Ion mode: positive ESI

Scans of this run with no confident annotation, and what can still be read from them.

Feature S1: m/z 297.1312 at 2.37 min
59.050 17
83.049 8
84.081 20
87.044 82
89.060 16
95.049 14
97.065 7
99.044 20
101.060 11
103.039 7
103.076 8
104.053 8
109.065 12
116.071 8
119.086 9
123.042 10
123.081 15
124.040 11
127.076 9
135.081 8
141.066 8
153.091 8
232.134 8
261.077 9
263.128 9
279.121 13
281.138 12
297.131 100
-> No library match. Formula: undetermined. Mass differences fit H2O to 279.121. Fragments with one fitting formula: 123.081 C8H11O+, 109.065 C7H9O+, 99.044 C5H7O2+, 95.049 C6H7O+, 89.060 C4H9O2+, 87.044 C4H7O2+, 84.081 C5H10N+, 59.050 C3H7O+. Possible markers: 89.060 (polyethylene glycol unit), 84.081 (lysine or pipecolate immonium).

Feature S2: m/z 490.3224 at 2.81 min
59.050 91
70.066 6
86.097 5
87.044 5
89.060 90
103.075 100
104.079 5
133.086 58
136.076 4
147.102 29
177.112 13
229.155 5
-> [M+NH4]+ of C21H44O11, probably COCCOCCOCCOCCOCCOCCOCCOCCOCCOCCO. Likely class: Organooxygen compounds. (p = 0.72).
Candidates for C21H44O11 [M+NH4]+, with the chance of each: COCCOCCOCCOCCOCCOCCOCCOCCOCCOCCO: 0.72 | other: 0.28

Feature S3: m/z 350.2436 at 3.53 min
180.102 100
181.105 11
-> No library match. Candidate ion formulas, none certain: C19H32N3O3+ 0.69. Top candidate: [M+H]+ of C19H31N3O3.
